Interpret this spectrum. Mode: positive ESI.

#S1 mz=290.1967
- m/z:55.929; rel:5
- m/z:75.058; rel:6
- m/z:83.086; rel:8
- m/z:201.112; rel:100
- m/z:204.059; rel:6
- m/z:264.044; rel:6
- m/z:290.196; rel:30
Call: Tentative composition C14H28NO5+. It comes off at 116 s.
Annotated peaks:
  290.196 = precursor
  201.112 = C10H17O4+
  83.086 = C6H11+

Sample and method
Species: Homo sapiens
Instrument: Q Exactive
Clinical group: osteoarthritis
Material: plasma
Study: 05122022 Osteoarthritis plasma
